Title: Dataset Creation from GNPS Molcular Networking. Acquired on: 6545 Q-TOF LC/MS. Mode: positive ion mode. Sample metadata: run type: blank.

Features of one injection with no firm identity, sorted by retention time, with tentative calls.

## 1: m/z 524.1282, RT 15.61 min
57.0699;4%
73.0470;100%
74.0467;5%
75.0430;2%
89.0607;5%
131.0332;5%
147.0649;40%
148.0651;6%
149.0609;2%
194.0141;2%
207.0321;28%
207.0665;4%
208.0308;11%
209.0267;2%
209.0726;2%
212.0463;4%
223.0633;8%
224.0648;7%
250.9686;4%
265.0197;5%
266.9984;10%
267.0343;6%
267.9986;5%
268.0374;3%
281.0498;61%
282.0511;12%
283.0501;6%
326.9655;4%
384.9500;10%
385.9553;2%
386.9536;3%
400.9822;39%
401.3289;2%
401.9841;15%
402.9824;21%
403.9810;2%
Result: Likely siloxane background ion. Confidence 0.95.

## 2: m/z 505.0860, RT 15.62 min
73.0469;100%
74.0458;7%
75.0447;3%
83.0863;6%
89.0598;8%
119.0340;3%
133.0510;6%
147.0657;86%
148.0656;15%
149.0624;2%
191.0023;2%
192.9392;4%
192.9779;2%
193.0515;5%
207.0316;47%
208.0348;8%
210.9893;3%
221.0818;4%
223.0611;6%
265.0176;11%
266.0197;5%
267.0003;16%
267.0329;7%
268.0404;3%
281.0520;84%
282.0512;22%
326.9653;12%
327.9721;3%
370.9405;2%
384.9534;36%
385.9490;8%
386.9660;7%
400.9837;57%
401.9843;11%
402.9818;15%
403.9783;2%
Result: Likely siloxane background ion. Confidence 0.95.

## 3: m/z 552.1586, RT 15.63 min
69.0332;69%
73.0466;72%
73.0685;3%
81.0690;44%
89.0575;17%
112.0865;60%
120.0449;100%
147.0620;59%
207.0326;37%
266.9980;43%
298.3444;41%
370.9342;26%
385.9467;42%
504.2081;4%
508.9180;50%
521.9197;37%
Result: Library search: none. Formula: undetermined. Fragments with one fitting formula: 112.0865 C5H10N3+, 81.0690 C6H9+.

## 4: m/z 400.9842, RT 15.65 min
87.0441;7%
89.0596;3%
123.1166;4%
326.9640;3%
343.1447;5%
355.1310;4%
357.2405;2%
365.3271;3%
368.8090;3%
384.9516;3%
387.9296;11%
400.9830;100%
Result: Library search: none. Formula: undetermined. Fragments with one fitting formula: 123.1166 C9H15+, 89.0596 C4H9O2+, 87.0441 C4H7O2+.

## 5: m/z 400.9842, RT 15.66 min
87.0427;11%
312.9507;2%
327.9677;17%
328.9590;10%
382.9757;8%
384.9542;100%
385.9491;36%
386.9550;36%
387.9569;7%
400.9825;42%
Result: Likely inorganic or metal-containing ion. Confidence 0.65.

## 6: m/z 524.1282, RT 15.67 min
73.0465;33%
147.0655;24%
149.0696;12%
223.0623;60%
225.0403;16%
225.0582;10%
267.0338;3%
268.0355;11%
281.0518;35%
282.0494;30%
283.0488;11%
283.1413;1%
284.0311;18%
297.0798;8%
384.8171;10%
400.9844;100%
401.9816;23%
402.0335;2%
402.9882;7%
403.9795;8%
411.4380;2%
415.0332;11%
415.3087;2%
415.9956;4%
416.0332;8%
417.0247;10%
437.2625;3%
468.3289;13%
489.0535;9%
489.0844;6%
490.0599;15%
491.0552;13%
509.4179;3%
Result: Likely siloxane background ion. Confidence 0.95.

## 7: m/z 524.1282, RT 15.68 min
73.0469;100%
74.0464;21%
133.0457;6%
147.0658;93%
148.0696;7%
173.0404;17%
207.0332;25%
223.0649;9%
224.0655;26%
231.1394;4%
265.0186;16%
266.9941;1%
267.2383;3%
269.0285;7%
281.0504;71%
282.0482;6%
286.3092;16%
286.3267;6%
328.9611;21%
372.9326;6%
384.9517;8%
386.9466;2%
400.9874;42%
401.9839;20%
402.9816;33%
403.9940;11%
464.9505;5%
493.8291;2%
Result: Likely siloxane background ion. Confidence 0.95.

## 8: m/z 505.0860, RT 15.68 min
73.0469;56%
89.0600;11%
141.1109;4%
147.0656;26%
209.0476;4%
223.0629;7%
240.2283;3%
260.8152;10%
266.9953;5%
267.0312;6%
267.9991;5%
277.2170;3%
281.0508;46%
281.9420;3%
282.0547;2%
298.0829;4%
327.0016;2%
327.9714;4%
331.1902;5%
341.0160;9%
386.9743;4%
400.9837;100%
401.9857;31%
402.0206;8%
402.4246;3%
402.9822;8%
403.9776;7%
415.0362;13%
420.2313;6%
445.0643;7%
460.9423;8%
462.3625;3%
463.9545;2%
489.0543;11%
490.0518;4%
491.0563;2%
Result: Likely siloxane background ion. This scan alone may not settle the call. Confidence 0.93.

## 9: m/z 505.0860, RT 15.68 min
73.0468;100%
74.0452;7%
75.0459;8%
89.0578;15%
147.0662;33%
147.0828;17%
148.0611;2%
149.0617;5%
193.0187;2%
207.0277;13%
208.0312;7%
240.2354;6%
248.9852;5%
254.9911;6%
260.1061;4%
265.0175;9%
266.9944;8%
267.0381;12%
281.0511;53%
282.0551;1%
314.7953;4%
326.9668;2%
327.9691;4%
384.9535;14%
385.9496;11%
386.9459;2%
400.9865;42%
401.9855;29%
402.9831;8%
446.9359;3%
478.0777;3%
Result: Likely siloxane background ion. Confidence 0.95.

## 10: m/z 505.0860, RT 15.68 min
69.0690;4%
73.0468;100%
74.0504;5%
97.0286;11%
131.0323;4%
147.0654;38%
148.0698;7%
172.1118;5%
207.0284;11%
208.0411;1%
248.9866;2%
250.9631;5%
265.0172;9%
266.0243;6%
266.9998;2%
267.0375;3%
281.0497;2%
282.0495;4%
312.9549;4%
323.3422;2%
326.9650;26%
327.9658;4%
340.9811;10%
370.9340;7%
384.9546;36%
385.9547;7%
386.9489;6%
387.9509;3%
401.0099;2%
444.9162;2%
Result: Likely siloxane background ion. Confidence 0.95.

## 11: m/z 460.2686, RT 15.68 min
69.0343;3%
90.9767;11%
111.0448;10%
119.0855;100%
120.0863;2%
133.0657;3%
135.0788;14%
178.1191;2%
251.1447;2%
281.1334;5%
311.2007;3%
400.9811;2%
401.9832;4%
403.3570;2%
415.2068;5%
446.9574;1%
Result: Tentative composition C26H38NO6+. This scan alone may not settle the call. Confidence 0.80.
Fragment ions: 119.0855: C9H11+; 111.0448: C6H7O2+

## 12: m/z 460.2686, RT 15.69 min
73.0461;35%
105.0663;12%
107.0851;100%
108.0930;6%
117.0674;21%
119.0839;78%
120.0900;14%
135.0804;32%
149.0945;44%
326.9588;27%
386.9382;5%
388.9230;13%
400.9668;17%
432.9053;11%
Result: Tentative composition C26H38NO6+. Some main peaks are unassigned, so the spectrum may be mixed.

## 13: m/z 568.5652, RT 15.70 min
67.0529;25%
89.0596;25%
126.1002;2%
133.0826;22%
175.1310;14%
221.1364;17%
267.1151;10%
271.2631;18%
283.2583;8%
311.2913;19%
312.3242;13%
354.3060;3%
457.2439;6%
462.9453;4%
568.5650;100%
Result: Tentative composition C36H74NO3+. This scan alone may not settle the call.

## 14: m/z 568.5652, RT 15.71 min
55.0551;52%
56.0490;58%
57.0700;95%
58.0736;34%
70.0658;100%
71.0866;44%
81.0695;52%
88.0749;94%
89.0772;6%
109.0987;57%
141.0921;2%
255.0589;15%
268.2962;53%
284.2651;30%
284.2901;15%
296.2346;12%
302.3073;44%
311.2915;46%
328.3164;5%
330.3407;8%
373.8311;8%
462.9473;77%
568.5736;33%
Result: Tentative composition C36H74NO3+. Confidence 0.77.
Fragment ions: 88.0749: C4H10NO+; 81.0695: C6H9+; 70.0658: C4H8N+; 57.0700: C4H9+; 56.0490: C3H6N+; 55.0551: C4H7+

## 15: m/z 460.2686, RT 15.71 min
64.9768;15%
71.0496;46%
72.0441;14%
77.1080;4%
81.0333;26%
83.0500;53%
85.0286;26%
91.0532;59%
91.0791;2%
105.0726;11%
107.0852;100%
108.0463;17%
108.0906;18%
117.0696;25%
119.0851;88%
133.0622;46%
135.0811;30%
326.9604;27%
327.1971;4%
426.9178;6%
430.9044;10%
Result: Tentative composition C26H38NO6+. This scan alone may not settle the call. Confidence 0.80.
Fragment ions: 135.0811: C9H11O+; 119.0851: C9H11+; 117.0696: C9H9+; 107.0852: C8H11+; 91.0532: C7H7+; 85.0286: C4H5O2+; 83.0500: C5H7O+; 81.0333: C5H5O+; 72.0441: C3H6NO+; 71.0496: C4H7O+
